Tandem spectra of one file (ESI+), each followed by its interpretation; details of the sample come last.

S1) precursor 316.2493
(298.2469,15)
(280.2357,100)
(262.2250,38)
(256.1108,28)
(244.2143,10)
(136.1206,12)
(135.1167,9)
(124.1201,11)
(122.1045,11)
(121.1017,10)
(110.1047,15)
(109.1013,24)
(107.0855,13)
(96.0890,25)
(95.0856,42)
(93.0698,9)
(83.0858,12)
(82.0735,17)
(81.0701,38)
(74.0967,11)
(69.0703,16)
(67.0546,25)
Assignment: Fragments with one fitting formula: 109.1013 C8H13+, 107.0855 C8H11+, 95.0856 C7H11+, 83.0858 C6H11+, 81.0701 C6H9+, 74.0967 C4H12N+, 69.0703 C5H9+, 67.0546 C5H7+. No confident formula. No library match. Elutes at 8.1 min.

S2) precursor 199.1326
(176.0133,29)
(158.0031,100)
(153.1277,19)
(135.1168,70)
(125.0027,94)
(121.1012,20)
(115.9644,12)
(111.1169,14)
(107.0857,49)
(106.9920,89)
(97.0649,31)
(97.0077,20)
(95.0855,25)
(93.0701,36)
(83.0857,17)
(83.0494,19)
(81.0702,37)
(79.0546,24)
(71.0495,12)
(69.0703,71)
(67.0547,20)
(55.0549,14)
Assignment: Losses from the precursor: CH2O2 to 153.1277. Ion formula C11H19O3+; adduct and structure open. (p = 1.00). Elutes at 7.7 min.
Possible structures (probability): 21% Undecanedioic acid, O=C(O)CCCCCCCCCC(=O)O as [M+H-H2O]+; 4% O=C1CCCCCCCCCOC1=O as [M+H]+ (in silico); 75% something else

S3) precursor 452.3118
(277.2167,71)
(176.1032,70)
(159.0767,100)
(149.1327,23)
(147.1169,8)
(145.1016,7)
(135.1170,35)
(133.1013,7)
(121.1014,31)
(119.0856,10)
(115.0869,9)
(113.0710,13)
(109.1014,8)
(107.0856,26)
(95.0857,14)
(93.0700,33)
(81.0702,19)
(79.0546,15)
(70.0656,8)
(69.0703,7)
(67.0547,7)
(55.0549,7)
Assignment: Ion C24H42N3O5+, likely [M+H]+ of C24H41N3O5; structure open. (p = 0.77). Elutes at 8.5 min.

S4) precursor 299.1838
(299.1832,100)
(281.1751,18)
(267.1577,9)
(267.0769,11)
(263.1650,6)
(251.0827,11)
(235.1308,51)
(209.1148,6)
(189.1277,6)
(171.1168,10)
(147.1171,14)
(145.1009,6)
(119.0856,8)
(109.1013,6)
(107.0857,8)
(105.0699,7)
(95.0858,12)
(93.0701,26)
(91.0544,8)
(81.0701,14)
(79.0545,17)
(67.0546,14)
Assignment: Losses from the precursor: CH4O to 267.1577. Fragments with one fitting formula: 171.1168 C13H15+, 147.1171 C11H15+, 107.0857 C8H11+, 95.0858 C7H11+, 93.0701 C7H9+, 81.0701 C6H9+, 79.0545 C6H7+, 67.0546 C5H7+. No confident formula. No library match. Elutes at 8.4 min.

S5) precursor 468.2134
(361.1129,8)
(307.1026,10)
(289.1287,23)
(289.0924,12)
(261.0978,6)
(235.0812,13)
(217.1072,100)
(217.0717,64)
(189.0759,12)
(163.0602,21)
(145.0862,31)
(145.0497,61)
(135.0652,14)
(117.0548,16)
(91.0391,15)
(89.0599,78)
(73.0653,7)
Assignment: Fragments with one fitting formula: 145.0862 C7H13O3+, 145.0497 C6H9O4+, 117.0548 C5H9O3+, 91.0391 C3H7O3+, 89.0599 C4H9O2+, 73.0653 C4H9O+. Possible markers: 89.0599 (polyethylene glycol unit). Ranked ion formulas (unconfirmed): C21H36NNaO7P+, score 0.32. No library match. Elutes at 7.9 min.

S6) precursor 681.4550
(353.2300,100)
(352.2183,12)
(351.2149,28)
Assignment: Ranked ion formulas (unconfirmed): C36H66NaO10+, score 0.17. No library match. Elutes at 8.7 min.

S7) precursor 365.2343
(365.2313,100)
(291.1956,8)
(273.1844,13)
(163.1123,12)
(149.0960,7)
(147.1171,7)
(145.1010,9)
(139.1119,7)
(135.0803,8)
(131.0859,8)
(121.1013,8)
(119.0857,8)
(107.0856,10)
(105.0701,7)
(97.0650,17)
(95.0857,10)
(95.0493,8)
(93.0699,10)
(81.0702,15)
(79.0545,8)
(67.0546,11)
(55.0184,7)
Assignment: Fragments with one fitting formula: 163.1123 C11H15O+, 145.1010 C11H13+, 107.0856 C8H11+, 97.0650 C6H9O+, 95.0857 C7H11+, 93.0699 C7H9+, 81.0702 C6H9+, 67.0546 C5H7+. Ranked ion formulas (unconfirmed): C22H29N4O+, score 0.36. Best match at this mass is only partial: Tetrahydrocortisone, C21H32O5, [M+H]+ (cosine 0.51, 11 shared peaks). Elutes at 9.1 min.

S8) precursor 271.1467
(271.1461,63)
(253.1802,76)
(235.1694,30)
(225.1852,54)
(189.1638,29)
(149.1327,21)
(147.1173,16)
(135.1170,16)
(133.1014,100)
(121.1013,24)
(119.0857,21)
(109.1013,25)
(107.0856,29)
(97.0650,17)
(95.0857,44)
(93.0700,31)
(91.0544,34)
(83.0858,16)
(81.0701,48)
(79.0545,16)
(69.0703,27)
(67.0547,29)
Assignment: Losses from the precursor: HCl to 235.1694. Fragments with one fitting formula: 109.1013 C8H13+, 107.0856 C8H11+, 95.0857 C7H11+, 93.0700 C7H9+, 91.0544 C7H7+, 81.0701 C6H9+, 69.0703 C5H9+, 67.0547 C5H7+. Possible markers: 91.0544 (benzyl or tropylium). No confident formula. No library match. Elutes at 9.0 min.

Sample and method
Acquired on: Q Exactive
This injection: method: reverse phase C18, positive ESI, Q Exactive; material: Pickles; extract: methanol-water 1:1
Study: Burger ingredients common human diet
